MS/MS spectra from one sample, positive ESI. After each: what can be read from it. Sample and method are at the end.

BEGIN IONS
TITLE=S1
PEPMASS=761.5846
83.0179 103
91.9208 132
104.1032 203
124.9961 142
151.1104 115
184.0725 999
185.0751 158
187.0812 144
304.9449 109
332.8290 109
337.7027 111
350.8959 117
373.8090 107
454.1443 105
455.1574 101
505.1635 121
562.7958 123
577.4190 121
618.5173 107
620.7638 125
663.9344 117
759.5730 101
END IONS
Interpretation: Ion formula probably C41H82N2O8P+. A better scan would help confirm this. It comes off at 13.5 min.

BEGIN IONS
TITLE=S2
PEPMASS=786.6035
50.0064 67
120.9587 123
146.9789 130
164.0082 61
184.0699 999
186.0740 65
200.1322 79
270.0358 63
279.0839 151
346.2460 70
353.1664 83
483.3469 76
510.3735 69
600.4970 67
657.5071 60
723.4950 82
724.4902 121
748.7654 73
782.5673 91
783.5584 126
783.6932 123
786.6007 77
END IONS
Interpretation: Ion formula probably C44H85NO8P+. It comes off at 12.9 min.

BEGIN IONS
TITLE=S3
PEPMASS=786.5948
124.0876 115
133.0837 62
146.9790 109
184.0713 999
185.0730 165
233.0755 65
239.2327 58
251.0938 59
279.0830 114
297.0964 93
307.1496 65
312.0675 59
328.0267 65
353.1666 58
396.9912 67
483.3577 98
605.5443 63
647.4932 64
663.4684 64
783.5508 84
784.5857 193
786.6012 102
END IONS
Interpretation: Ion formula probably C44H85NO8P+. It comes off at 12.8 min.
Peaks:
483.3577 C28H52O4P+
647.4932 C36H72O7P+
786.6012 C44H85NO8P+ (precursor)

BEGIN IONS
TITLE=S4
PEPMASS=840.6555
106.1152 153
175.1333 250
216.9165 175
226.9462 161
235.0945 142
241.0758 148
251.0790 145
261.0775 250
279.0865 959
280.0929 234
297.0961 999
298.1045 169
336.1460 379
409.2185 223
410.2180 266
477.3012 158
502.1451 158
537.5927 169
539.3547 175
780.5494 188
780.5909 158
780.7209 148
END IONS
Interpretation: Ion formula probably C48H90NO10+. A better scan would help confirm this. It comes off at 12.7 min.
Peaks:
175.1333 C9H19O3+
235.0945 C13H15O4+
279.0865 C14H15O6+
297.0961 C14H17O7+
298.1045 C17H16NO4+
336.1460 C17H22NO6+
409.2185 C22H33O7+
410.2180 C21H32NO7+
477.3012 C24H45O9+
537.5927 C37H77O+
539.3547 C30H51O8+
780.5909 C45H82NO9+ (C3H8O lost)

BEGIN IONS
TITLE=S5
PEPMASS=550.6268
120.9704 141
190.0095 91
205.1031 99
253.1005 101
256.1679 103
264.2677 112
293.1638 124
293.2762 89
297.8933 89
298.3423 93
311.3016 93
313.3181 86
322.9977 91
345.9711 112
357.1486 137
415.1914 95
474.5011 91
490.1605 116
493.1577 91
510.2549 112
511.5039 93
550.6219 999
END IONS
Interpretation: Ion formula probably C38H80N+. A better scan would help confirm this. It comes off at 12.2 min.

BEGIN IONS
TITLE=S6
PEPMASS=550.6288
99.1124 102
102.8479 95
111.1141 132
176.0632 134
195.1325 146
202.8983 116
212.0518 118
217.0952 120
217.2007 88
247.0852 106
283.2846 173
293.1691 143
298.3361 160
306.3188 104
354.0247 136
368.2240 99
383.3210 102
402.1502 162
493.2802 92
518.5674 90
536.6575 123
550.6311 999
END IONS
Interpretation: Ion formula probably C38H80N+. Some main peaks are unassigned, so the spectrum may be mixed. It comes off at 12.7 min.

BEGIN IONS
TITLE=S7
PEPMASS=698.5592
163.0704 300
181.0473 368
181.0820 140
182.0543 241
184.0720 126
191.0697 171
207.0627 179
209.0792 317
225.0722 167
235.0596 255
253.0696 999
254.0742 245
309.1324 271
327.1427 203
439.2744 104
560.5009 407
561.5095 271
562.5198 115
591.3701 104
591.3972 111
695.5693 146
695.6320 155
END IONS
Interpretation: Ion formula probably C40H76NO8+. A better scan would help confirm this. It comes off at 12.7 min.
Peaks:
181.0473 C9H9O4+
191.0697 C11H11O3+
207.0627 C11H11O4+
209.0792 C11H13O4+
235.0596 C12H11O5+
253.0696 C12H13O6+
309.1324 C16H21O6+
327.1427 C16H23O7+
560.5009 C36H66NO3+
561.5095 C33H69O6+
562.5198 C36H68NO3+

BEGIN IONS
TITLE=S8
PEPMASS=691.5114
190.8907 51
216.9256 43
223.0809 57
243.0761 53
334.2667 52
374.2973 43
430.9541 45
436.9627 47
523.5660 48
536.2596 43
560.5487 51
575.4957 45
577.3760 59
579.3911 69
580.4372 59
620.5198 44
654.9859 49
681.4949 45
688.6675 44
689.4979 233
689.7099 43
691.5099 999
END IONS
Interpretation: Ion formula probably C39H72NaO8+. This ion alone may not settle the call. It comes off at 12.4 min.

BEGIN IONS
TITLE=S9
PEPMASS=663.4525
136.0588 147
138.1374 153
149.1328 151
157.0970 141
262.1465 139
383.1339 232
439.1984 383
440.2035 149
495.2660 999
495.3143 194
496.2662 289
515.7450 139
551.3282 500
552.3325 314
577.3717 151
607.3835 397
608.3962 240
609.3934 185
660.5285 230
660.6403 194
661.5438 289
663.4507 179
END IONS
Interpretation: Composition C42H64O4P+; not identified further. Some main peaks are unassigned, so the spectrum may be mixed. It comes off at 13.0 min.

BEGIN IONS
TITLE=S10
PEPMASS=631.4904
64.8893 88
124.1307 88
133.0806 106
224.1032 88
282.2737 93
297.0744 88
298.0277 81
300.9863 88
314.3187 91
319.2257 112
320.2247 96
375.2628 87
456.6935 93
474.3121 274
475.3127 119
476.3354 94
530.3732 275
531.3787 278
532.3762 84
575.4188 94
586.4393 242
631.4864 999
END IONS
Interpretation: Ion formula probably C39H67O6+. A better scan would help confirm this. It comes off at 11.8 min.

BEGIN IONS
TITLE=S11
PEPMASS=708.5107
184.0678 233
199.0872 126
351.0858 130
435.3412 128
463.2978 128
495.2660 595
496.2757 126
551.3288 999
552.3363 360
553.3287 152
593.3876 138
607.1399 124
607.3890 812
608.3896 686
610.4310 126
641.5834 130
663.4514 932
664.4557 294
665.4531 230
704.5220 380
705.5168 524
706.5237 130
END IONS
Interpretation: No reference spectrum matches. Formula: undetermined. Losses from the precursor: C2H7N to 663.4514. It comes off at 13.0 min.

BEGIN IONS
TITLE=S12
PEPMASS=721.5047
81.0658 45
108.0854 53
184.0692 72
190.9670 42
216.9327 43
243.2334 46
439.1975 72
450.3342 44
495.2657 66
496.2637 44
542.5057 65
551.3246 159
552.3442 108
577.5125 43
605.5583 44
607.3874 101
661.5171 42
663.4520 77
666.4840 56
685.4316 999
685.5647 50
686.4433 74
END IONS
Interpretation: Ion formula probably C38H74O10P+. A better scan would help confirm this. Some main peaks are unassigned, so the spectrum may be mixed. It comes off at 13.0 min.

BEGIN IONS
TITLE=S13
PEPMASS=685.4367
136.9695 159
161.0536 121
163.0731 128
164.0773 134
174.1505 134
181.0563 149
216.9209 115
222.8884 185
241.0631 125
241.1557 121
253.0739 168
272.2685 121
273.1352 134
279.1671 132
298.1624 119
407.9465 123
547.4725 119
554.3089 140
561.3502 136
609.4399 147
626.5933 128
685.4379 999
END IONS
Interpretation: Composition C42H63NaO4P+; not identified further. This ion alone may not settle the call. It comes off at 12.9 min.

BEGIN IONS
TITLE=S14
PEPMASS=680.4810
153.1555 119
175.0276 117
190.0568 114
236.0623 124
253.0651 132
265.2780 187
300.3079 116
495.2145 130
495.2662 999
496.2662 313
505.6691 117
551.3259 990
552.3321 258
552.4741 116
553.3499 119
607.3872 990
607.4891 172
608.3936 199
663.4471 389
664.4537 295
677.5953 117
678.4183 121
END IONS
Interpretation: Likely Tris(2,4-di-tert-butylphenyl)phosphate, CC(C)(C)c1ccc(OP(=O)(Oc2ccc(C(C)(C)C)cc2C(C)(C)C)Oc2ccc(C(C)(C)C)cc2C(C)(C)C)c(C(C)(C)C)c1 (C42H63O4P, [M+NH4]+). Class: Organic phosphoric acids and derivatives. It comes off at 12.9 min.
Peaks:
495.2662 C30H40O4P+
551.3259 C34H48O4P+
607.3872 C38H56O4P+ (C4H11N lost)
663.4471 C42H64O4P+ (NH3 lost)
Candidates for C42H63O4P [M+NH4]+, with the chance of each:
Tris(2,4-di-tert-butylphenyl)phosphate, CC(C)(C)c1ccc(OP(=O)(Oc2ccc(C(C)(C)C)cc2C(C)(C)C)Oc2ccc(C(C)(C)C)cc2C(C)(C)C)c(C(C)(C)C)c1 (0.80)
none of these (0.20)

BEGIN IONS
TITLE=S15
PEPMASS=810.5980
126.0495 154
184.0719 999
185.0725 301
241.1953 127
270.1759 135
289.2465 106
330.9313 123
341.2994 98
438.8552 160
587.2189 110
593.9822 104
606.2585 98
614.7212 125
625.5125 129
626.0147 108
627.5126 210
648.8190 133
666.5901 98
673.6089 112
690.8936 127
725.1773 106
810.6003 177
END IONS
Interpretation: Probably PC 38:4, C46H84NO8P, as [M+H]+. It comes off at 13.4 min.

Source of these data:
Species named by the depositors: Homo sapiens
MS platform: maXis
Preparation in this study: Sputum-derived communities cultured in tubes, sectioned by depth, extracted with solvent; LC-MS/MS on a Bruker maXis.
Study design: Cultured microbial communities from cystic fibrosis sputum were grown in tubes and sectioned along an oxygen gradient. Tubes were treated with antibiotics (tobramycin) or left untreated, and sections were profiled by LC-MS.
Material: sputum culture section
Treatment: tobramycin
Title: 3D WinCF Tubes
